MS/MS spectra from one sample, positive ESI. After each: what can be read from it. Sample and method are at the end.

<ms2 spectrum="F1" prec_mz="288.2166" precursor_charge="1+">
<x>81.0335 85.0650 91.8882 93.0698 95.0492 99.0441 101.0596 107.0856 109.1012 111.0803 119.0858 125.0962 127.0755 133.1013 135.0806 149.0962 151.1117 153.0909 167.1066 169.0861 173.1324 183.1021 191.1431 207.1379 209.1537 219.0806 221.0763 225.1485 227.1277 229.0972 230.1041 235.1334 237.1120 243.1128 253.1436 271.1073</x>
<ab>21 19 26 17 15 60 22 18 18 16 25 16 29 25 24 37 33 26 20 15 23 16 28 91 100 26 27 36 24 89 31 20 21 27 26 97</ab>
<label>"C5H5O+" "C5H9O+" "" "C7H9+" "C6H7O+" "C5H7O2+" "C5H9O2+" "C8H11+" "C8H13+" "C7H11O+" "C9H11+" "C8H13O+" "C7H11O2+" "C10H13+" "C9H11O+" "C10H13O+" "C10H15O+" "C9H13O2+" "" "" "C13H17+" "" "C13H19O+" "C13H19O2+" "C13H21O2+" "" "" "C13H21O3+" "" "" "" "" "" "" "" ""</label>
</ms2>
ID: C15H30NO4+; most likely C15H26O4 as [M+NH4]+. No structure assigned. A better scan would help confirm this. Estimated probability 0.73. Observed at 2.7 min.

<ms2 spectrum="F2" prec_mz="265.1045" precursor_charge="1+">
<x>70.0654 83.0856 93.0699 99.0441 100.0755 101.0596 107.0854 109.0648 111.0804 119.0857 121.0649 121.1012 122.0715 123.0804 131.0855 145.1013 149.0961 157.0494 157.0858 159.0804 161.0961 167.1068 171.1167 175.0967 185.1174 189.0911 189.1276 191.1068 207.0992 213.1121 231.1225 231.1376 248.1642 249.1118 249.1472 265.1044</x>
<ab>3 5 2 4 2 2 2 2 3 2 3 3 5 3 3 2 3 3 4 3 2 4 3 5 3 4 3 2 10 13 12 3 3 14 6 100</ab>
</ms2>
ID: By mass alone: 167.1068 C10H15O2+, 157.0858 C8H13O3+, 157.0494 C7H9O4+, 149.0961 C10H13O+, 123.0804 C8H11O+, 122.0715 C6H8N3+, 121.1012 C9H13+, 121.0649 C8H9O+, 119.0857 C9H11+, 111.0804 C7H11O+, 109.0648 C7H9O+, 107.0854 C8H11+, 101.0596 C5H9O2+, 100.0755 C5H10NO+, 99.0441 C5H7O2+, 93.0699 C7H9+, 83.0856 C6H11+, 70.0654 C4H8N+. Often a marker: 70.0654 (proline immonium); isomers are possible. Observed at 2.7 min.

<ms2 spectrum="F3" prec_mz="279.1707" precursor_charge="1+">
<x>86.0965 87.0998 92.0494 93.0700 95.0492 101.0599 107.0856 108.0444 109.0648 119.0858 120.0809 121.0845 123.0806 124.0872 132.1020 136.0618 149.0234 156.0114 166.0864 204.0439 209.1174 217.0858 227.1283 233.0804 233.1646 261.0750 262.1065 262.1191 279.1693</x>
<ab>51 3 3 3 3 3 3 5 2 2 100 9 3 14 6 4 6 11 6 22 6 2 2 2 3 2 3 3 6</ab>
<label>"C5H12N+" "" "" "" "" "" "" "C6H6NO+" "" "" "C8H10N+" "" "" "" "C6H14NO2+" "" "C8H5O3+" "" "C9H12NO2+" "" "C12H17O3+" "" "" "" "" "" "" "" "C15H23N2O3+ (precursor)"</label>
</ms2>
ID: [M+H]+ of C15H22N2O3; a weak lead is H-Leu-Phe-OH, CC(C)CC(N)C(=O)NC(Cc1ccccc1)C(=O)O or something close to it. Class: Carboxylic acids and derivatives. Estimated probability 0.60. Observed at 2.6 min.
Possible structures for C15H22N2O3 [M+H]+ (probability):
- 0.10 H-Leu-Phe-OH, CC(C)CC(N)C(=O)NC(Cc1ccccc1)C(=O)O
- 0.06 H-Phe-Leu-OH, CC(C)CC(NC(=O)C(N)Cc1ccccc1)C(=O)O
- 0.05 H-Ile-Phe, CCC(C)C(N)C(=O)NC(Cc1ccccc1)C(=O)O
- 0.79 none of these

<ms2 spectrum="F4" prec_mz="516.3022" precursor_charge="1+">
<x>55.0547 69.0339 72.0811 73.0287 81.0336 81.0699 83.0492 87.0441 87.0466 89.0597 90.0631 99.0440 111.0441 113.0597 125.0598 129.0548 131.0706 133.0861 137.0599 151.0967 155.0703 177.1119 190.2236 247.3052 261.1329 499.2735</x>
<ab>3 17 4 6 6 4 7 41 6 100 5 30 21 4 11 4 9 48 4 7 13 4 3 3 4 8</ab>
<label>"" "C4H5O+" "" "C3H5O2+" "C5H5O+" "C6H9+" "C5H7O+" "C4H7O2+" "" "C4H9O2+" "" "C5H7O2+" "C6H7O2+" "" "C7H9O2+" "C6H9O3+" "C6H11O3+" "C6H13O3+" "C8H9O2+" "C6H15O4+" "C8H11O3+" "" "" "" "C12H21O6+" ""</label>
</ms2>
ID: Best ion formula, uncertain: C22H46NO12+. Estimated probability 0.69. Observed at 2.6 min.
Possible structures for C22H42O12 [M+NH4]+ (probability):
- 0.28 OCCOCCOCCOCCOC1COC2C(OCCOCCOCCOCCO)COC12
- 0.06 O=C(CCCCC(=O)OCCOCCOCCOCCO)OCCOCCOCCOCCO
- 0.03 OCCOCCOCCOCCOCCOC1COC2C(OCCOCCOCCO)COC12 (in silico)
- 0.63 none of these

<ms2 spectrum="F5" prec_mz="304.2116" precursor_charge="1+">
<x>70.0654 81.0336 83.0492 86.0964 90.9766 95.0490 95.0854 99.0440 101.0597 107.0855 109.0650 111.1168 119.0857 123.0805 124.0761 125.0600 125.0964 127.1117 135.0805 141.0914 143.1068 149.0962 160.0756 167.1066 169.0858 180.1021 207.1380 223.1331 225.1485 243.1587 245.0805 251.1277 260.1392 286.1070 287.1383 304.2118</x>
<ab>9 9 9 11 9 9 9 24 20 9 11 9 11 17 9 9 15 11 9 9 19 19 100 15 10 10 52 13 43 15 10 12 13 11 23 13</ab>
<label>"" "C5H5O+" "C5H7O+" "" "" "C6H7O+" "C7H11+" "C5H7O2+" "C5H9O2+" "C8H11+" "C7H9O+" "C8H15+" "C9H11+" "C8H11O+" "" "C7H9O2+" "C8H13O+" "C8H15O+" "C9H11O+" "C8H13O2+" "C8H15O2+" "C10H13O+" "C10H10NO+" "C10H15O2+" "" "" "C13H19O2+" "C13H19O3+" "C13H21O3+" "C13H23O4+" "" "" "" "" "" "C15H30NO5+ (precursor)"</label>
</ms2>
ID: Best ion formula, uncertain: C15H30NO5+. A better scan would help confirm this. Estimated probability 0.80. Observed at 2.6 min.

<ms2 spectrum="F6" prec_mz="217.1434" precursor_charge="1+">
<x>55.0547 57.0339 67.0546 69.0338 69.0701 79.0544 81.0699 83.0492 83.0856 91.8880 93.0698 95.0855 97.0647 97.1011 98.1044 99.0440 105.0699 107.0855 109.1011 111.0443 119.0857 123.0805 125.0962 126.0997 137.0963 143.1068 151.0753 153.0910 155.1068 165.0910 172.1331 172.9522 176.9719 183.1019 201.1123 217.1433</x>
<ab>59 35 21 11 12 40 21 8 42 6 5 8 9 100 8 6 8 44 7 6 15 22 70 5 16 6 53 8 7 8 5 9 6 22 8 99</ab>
<label>"C4H7+" "C3H5O+" "C5H7+" "C4H5O+" "C5H9+" "C6H7+" "C6H9+" "C5H7O+" "C6H11+" "" "C7H9+" "C7H11+" "C6H9O+" "C7H13+" "" "C5H7O2+" "C8H9+" "C8H11+" "C8H13+" "C6H7O2+" "C9H11+" "C8H11O+" "C8H13O+" "" "C9H13O+" "C8H15O2+" "C9H11O2+" "C9H13O2+" "C9H15O2+" "C10H13O2+" "" "" "" "C10H15O3+" "C10H17O4+" "C11H21O4+ (precursor)"</label>
</ms2>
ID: A weak lead: MG 8:0;O, C11H22O5, [M+H-H2O]+. Estimated probability 0.74. Observed at 2.6 min.

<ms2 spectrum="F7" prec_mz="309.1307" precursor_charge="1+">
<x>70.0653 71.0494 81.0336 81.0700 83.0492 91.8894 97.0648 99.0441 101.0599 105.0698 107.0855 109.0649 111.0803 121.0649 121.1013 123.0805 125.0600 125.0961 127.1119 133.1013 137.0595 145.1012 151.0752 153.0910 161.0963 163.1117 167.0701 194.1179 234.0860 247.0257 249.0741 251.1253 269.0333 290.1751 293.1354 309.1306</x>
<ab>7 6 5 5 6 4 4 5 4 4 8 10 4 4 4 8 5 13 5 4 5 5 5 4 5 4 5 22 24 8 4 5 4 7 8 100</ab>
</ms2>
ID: By mass alone: 163.1117 C11H15O+, 145.1012 C11H13+, 133.1013 C10H13+, 127.1119 C8H15O+, 125.0961 C8H13O+, 125.0600 C7H9O2+, 123.0805 C8H11O+, 121.1013 C9H13+, 121.0649 C8H9O+, 111.0803 C7H11O+, 109.0649 C7H9O+, 107.0855 C8H11+, 105.0698 C8H9+, 101.0599 C5H9O2+, 99.0441 C5H7O2+, 97.0648 C6H9O+, 83.0492 C5H7O+, 81.0700 C6H9+, 81.0336 C5H5O+, 71.0494 C4H7O+, 70.0653 C4H8N+. Often a marker: 70.0653 (proline immonium); isomers are possible. Observed at 2.6 min.

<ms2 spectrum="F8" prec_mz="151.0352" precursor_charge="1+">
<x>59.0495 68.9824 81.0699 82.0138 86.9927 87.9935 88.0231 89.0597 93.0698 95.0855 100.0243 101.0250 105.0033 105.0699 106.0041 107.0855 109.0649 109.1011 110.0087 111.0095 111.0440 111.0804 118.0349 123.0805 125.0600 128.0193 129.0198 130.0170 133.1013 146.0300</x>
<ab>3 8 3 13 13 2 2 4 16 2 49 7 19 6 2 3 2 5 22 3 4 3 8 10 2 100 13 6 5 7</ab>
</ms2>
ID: Reads as magnesium adduct ion (MgC5H7N2O2+). Estimated probability 0.79. Observed at 2.6 min.

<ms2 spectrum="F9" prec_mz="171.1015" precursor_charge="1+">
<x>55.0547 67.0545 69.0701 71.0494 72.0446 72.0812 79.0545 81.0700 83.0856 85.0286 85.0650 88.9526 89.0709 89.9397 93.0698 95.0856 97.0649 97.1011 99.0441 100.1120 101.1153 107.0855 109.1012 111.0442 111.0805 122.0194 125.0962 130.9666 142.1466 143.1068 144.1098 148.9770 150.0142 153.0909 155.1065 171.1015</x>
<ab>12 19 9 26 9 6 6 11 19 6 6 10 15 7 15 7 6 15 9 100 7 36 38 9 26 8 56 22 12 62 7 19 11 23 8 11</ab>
<label>"C4H7+" "C5H7+" "C5H9+" "C4H7O+" "" "" "C6H7+" "C6H9+" "C6H11+" "C4H5O2+" "C5H9O+" "" "" "" "C7H9+" "C7H11+" "C6H9O+" "C7H13+" "C5H7O2+" "" "" "C8H11+" "C8H13+" "C6H7O2+" "C7H11O+" "" "C8H13O+" "" "" "C8H15O2+" "" "" "" "C9H13O2+" "" "C9H15O3+ (precursor)"</label>
</ms2>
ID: C9H15O3+; most likely C9H14O3 as [M+H]+. No structure assigned. Estimated probability 0.94. Observed at 2.6 min.

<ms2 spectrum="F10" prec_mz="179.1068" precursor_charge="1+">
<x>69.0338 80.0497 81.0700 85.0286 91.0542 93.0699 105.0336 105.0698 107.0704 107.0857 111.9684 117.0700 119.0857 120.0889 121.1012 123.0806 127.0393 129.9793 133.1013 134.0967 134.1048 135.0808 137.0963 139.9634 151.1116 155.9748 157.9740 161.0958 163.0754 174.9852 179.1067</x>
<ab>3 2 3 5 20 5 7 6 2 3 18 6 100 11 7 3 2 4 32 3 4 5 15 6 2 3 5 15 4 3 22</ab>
<label>"" "" "" "C4H5O2+" "C7H7+" "C7H9+" "C7H5O+" "C8H9+" "" "" "" "C9H9+" "C9H11+" "" "C9H13+" "" "" "" "C10H13+" "" "" "C9H11O+" "C9H13O+" "" "" "" "" "C11H13O+" "" "" "C11H15O2+ (precursor)"</label>
</ms2>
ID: C11H15O2+; most likely C11H14O2 as [M+H]+. No structure assigned. Estimated probability 0.75. Observed at 2.7 min.

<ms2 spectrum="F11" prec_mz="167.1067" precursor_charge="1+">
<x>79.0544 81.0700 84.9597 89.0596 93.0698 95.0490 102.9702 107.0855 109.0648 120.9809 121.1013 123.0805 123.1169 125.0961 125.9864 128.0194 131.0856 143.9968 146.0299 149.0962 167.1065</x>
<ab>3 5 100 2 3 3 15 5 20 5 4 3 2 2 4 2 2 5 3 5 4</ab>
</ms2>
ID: C10H15O2+; most likely C10H14O2 as [M+H]+. No structure assigned. Some main peaks are unassigned, so the spectrum may be mixed. Observed at 2.6 min.

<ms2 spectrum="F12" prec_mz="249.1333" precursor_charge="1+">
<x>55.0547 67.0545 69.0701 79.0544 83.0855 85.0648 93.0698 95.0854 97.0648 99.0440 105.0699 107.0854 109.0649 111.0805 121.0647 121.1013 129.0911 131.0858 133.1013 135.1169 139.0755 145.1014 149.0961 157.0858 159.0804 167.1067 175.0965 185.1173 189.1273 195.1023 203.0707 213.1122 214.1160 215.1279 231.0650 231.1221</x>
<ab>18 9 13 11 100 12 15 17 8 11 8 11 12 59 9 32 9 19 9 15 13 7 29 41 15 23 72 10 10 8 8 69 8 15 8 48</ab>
<label>"C4H7+" "C5H7+" "C5H9+" "C6H7+" "C6H11+" "C5H9O+" "C7H9+" "C7H11+" "C6H9O+" "C5H7O2+" "C8H9+" "C8H11+" "C7H9O+" "C7H11O+" "C8H9O+" "C9H13+" "C7H13O2+" "C10H11+" "C10H13+" "C10H15+" "C8H11O2+" "" "C10H13O+" "C8H13O3+" "C11H11O+" "C10H15O2+" "C8H15O4+" "C10H17O3+" "" "C11H15O3+" "" "C11H17O4+" "" "" "" "C11H19O5+"</label>
</ms2>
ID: A weak lead: MG 8:1;O2, C11H20O6, [M+H]+. Estimated probability 0.56. Observed at 2.6 min.

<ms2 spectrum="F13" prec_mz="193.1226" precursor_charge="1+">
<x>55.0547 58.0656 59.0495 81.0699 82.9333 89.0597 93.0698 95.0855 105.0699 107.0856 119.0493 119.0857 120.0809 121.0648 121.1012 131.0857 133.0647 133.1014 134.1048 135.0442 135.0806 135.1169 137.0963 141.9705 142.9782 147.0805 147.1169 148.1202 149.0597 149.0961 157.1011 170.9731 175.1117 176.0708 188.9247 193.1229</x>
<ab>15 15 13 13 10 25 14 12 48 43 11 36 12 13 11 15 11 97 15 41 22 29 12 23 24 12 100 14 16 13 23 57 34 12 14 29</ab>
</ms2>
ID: Mass differences fit H2O to 175.1117, 2 H2O to 157.1011, CH2O2 to 147.1169, C2H4O2 to 133.1014. By mass alone: 149.0961 C10H13O+, 147.1169 C11H15+, 137.0963 C9H13O+, 135.1169 C10H15+, 135.0806 C9H11O+, 133.1014 C10H13+, 131.0857 C10H11+, 121.1012 C9H13+, 121.0648 C8H9O+, 120.0809 C8H10N+, 119.0857 C9H11+, 107.0856 C8H11+, 105.0699 C8H9+, 95.0855 C7H11+, 93.0698 C7H9+, 89.0597 C4H9O2+, 81.0699 C6H9+, 59.0495 C3H7O+, 58.0656 C3H8N+, 55.0547 C4H7+. Often a marker: 89.0597 (polyethylene glycol unit); isomers are possible. Observed at 2.6 min.

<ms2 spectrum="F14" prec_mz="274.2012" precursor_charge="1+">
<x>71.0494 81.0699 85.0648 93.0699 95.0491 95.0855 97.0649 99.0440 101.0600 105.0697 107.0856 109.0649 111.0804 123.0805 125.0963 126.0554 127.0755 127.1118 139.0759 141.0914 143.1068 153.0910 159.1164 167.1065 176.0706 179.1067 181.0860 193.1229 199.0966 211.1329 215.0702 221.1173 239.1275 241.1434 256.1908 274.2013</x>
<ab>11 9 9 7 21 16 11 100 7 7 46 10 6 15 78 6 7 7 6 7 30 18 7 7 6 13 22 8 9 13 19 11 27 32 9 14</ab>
<label>"C4H7O+" "C6H9+" "C5H9O+" "C7H9+" "C6H7O+" "C7H11+" "C6H9O+" "C5H7O2+" "C5H9O2+" "C8H9+" "C8H11+" "C7H9O+" "C7H11O+" "C8H11O+" "C8H13O+" "" "C7H11O2+" "C8H15O+" "C8H11O2+" "C8H13O2+" "C8H15O2+" "" "C12H15+" "" "" "C11H15O2+" "" "C12H17O2+" "" "C12H19O3+" "" "" "" "" "C14H26NO3+" "C14H28NO4+ (precursor)"</label>
</ms2>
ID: C14H28NO4+; most likely C14H24O4 as [M+NH4]+. No structure assigned. Estimated probability 0.79. Observed at 2.7 min.

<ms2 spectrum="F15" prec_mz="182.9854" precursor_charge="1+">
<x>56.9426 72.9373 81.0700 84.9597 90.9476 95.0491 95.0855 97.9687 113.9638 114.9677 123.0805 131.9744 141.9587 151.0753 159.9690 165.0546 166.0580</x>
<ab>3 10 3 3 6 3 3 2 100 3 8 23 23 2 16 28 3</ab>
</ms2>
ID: Likely inorganic or metal-containing ion. Estimated probability 0.80. Observed at 2.6 min.

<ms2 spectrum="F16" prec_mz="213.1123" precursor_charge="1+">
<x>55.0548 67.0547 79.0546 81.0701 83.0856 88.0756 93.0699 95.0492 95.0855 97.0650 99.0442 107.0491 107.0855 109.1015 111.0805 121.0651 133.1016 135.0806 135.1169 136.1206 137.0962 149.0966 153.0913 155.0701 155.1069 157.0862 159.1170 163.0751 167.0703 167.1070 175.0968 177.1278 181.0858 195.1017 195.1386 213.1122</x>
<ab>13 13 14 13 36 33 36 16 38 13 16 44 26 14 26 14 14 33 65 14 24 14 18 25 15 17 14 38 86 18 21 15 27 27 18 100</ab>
<label>"C4H7+" "C5H7+" "C6H7+" "C6H9+" "C6H11+" "" "C7H9+" "C6H7O+" "C7H11+" "C6H9O+" "C5H7O2+" "C7H7O+" "C8H11+" "C8H13+" "C7H11O+" "C8H9O+" "C10H13+" "C9H11O+" "C10H15+" "" "C9H13O+" "C10H13O+" "C9H13O2+" "C8H11O3+" "C9H15O2+" "C8H13O3+" "" "C10H11O2+" "C9H11O3+" "C10H15O2+" "C8H15O4+" "" "C10H13O3+" "C11H15O3+" "" "C11H17O4+ (precursor)"</label>
</ms2>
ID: C11H17O4+; most likely C11H16O4 as [M+H]+. No structure assigned. Estimated probability 0.89. Observed at 2.6 min.
Possible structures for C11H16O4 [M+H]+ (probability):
- 0.15 4-(3-hydroxypropyl)-2,6-dimethoxyphenol, COc1cc(CCCO)cc(OC)c1O
- 0.85 none of these

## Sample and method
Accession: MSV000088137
